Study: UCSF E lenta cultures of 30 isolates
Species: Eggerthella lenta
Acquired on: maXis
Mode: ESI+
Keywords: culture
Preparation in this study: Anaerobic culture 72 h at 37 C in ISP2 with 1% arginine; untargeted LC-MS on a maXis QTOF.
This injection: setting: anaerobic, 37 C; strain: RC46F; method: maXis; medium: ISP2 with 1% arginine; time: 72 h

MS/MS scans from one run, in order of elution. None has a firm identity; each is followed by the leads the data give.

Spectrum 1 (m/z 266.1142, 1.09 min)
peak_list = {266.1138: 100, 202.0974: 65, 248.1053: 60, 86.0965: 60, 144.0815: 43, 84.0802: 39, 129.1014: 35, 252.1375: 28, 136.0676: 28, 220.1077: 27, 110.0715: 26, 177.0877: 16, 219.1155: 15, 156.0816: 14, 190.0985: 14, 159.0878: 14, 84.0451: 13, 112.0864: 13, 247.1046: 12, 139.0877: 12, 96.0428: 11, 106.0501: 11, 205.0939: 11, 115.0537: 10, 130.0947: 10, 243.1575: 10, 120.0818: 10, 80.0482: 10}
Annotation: Main product ions: 202.0974 C11H12N3O+, 144.0815 C10H10N+, 86.0965 C5H12N+. Best ion formula, uncertain: C12H16N3O4+. Confidence 0.60.
Ranked candidates for C12H15N3O4 [M+H]+: O=C(O)C(Cc1cnc[nH]1)NCc1ccc(CO)o1, p=18% | none of these, p=82%

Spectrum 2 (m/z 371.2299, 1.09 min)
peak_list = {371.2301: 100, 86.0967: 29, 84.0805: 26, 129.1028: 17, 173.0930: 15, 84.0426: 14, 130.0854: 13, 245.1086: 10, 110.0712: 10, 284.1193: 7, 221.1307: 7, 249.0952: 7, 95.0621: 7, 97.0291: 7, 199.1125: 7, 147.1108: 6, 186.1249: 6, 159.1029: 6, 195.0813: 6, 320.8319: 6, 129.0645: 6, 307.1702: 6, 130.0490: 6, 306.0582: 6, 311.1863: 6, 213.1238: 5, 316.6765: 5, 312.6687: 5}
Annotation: Fragments: 173.0930 C7H13N2O3+, 129.1028 C6H13N2O+, 86.0967 C5H12N+, 84.0805 C5H10N+. Best ion formula, uncertain: C17H31N4O5+. Confidence 0.90.

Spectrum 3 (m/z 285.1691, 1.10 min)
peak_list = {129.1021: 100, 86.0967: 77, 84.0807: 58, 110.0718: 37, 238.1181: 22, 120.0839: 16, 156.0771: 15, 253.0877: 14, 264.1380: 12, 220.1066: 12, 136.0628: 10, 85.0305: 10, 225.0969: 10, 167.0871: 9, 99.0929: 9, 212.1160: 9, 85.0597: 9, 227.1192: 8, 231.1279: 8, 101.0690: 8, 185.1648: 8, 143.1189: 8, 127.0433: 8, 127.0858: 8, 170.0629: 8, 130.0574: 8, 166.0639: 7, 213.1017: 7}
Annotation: Fragments with one fitting formula: 143.1189 C7H15N2O+, 86.0967 C5H12N+, 84.0807 C5H10N+. Often a marker: 86.0967 (leucine or isoleucine immonium), 84.0807 (lysine or pipecolate immonium); isomers are possible.

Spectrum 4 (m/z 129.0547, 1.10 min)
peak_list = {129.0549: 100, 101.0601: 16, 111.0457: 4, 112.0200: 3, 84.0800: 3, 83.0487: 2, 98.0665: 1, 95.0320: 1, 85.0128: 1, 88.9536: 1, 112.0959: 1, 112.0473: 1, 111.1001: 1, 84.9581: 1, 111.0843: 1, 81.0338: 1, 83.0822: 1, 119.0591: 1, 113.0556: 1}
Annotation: Losses from the precursor: CO to 101.0601, CH2O2 to 83.0487.

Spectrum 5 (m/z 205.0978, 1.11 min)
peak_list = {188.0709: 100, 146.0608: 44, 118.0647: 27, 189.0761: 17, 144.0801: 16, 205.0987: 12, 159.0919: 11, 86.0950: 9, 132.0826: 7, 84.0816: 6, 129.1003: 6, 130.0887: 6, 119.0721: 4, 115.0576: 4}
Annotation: Assigned ions: 188.0709 C11H10NO2+, 159.0919 C10H11N2+, 146.0608 C9H8NO+, 144.0801 C10H10N+, 118.0647 C8H8N+, 84.0816 C5H10N+. Likely Tryptophan, NC(Cc1c[nH]c2ccccc12)C(=O)O (C11H12N2O2, [M+H]+). Class: Indoles and derivatives. Confidence 0.81.
Ranked candidates for C11H12N2O2 [M+H]+: Tryptophan, NC(Cc1c[nH]c2ccccc12)C(=O)O, p=81% | none of these, p=19%

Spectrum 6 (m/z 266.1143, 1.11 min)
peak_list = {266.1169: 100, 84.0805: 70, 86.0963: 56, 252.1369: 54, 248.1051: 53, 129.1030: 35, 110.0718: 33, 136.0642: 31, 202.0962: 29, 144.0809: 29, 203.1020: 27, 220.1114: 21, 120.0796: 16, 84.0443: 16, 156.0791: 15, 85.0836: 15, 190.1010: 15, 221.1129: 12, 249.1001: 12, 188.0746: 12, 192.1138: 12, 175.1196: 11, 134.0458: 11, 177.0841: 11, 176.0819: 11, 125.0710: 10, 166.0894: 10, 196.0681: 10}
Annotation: Losses from the precursor: C2H2O3 to 192.1138. Fragments with one fitting formula: 129.1030 C6H13N2O+, 86.0963 C5H12N+, 84.0805 C5H10N+. Often a marker: 86.0963 (leucine or isoleucine immonium), 84.0805 (lysine or pipecolate immonium); isomers are possible.

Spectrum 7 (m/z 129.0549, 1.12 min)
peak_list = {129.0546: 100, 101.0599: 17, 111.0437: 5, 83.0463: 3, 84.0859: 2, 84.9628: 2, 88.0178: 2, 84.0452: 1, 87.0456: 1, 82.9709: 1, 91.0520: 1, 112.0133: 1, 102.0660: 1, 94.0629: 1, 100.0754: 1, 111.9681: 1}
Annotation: C6H9O3+; most likely C6H8O3 as [M+H]+. No structure assigned. A better scan would help confirm this. Confidence 0.80.

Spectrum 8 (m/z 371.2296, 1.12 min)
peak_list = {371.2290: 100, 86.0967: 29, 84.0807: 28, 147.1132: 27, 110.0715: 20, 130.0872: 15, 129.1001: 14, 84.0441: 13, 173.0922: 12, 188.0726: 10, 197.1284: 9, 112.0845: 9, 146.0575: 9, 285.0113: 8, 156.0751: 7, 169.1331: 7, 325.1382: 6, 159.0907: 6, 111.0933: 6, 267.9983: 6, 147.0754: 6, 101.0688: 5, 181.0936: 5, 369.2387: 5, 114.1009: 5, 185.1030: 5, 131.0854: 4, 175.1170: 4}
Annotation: Fragment formulas: 86.0967 C5H12N+, 84.0807 C5H10N+. Best ion formula, uncertain: C17H31N4O5+. Confidence 0.60.

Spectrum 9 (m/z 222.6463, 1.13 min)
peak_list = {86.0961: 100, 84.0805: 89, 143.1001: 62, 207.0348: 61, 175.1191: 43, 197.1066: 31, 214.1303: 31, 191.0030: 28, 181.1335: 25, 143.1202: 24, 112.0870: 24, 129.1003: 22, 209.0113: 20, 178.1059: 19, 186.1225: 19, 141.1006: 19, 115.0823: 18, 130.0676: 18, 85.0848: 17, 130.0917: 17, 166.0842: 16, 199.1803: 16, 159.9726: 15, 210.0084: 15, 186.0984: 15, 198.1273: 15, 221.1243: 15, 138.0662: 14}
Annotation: Unknown.

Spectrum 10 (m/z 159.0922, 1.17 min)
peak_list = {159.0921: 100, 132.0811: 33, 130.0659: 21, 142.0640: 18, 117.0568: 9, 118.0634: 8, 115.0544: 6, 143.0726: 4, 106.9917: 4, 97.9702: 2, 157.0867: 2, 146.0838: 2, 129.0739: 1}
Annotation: C10H11N2+; most likely C10H10N2 as [M+H]+. No structure assigned. Class: Indoles and derivatives. A better scan would help confirm this. Confidence 0.88.
Ranked candidates for C10H10N2 [M+H]+: 1,2,3,4-tetrahydropyrrolo[2,3-b]indole, c1ccc2c3c([nH]c2c1)NCC3, p=35% | 3-(aziridin-2-yl)-1H-indole, c1ccc2c(C3CN3)c[nH]c2c1, p=9% | 2-(1H-indol-3-yl)ethanimine, N=CCc1c[nH]c2ccccc12, p=6% | none of these, p=50%

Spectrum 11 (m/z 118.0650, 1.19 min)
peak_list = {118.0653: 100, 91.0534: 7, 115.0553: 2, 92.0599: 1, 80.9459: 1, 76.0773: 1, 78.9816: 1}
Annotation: The ion is C8H8N+. A better scan would help confirm this. Confidence 0.96.

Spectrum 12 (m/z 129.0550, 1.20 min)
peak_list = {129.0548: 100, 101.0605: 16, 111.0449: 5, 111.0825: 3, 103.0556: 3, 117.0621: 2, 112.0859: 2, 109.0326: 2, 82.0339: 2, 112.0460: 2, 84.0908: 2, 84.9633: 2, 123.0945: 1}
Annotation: C6H9O3+; most likely C6H8O3 as [M+H]+. No structure assigned. Confidence 0.80.
Ranked candidates for C6H8O3 [M+H]+: oxepane-3,6-dione, O=C1CCC(=O)COC1, p=7% | oxolane-2,2-dicarbaldehyde, O=CC1(C=O)CCCO1, p=6% | 5-hydroxy-6-methyl-4H-pyran-3-one, CC1=C(O)CC(=O)CO1, p=3% | none of these, p=84%

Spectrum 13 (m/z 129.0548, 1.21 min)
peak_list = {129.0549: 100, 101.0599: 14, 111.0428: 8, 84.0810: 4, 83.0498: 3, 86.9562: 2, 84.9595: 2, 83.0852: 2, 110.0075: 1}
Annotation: Losses from the precursor: CO to 101.0599, CH2O2 to 83.0498. Fragments with one fitting formula: 83.0498 C5H7O+.

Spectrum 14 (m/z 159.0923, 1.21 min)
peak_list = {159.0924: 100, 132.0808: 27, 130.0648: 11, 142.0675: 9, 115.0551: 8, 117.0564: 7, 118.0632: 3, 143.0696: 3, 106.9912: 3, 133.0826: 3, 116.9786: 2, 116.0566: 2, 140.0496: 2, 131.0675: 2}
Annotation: The ion is C10H11N2+. A better scan would help confirm this. Confidence 0.98.
Ranked candidates: 1,2,3,4-tetrahydropyrrolo[2,3-b]indole, c1ccc2c3c([nH]c2c1)NCC3 as [M+H]+, p=17% | 2-amino-1-(1H-indol-3-yl)ethanol, NCC(O)c1c[nH]c2ccccc12 as [M+H-H2O]+, p=3% | none of these, p=80%

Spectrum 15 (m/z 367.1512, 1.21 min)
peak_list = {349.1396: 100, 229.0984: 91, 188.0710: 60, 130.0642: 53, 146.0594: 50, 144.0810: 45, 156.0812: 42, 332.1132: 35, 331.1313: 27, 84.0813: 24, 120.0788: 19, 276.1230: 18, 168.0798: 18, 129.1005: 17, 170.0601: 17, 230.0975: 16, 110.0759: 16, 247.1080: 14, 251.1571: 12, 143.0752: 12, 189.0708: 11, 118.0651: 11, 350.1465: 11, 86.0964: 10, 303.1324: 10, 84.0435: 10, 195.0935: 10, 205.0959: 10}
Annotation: Main product ions: 349.1396 C17H21N2O6+, 229.0984 C13H13N2O2+. [M+H]+ of C17H22N2O7; probably 1-beta-D-Glucopyranosyl-L-tryptophan, NC(Cc1cn(C2OC(CO)C(O)C(O)C2O)c2ccccc12)C(=O)O or a near isomer. Confidence 0.81.
Ranked candidates for C17H22N2O7 [M+H]+: Tryptophan 2-C-mannoside, NC(Cc1c(C2OC(CO)C(O)C(O)C2O)[nH]c2ccccc12)C(=O)O, p=30% | 1-beta-D-Glucopyranosyl-L-tryptophan, NC(Cc1cn(C2OC(CO)C(O)C(O)C2O)c2ccccc12)C(=O)O, p=22% | O=C(O)C1Cc2c([nH]c3ccccc23)C(C(O)C(O)C(O)C(O)CO)N1, p=3% | none of these, p=45%
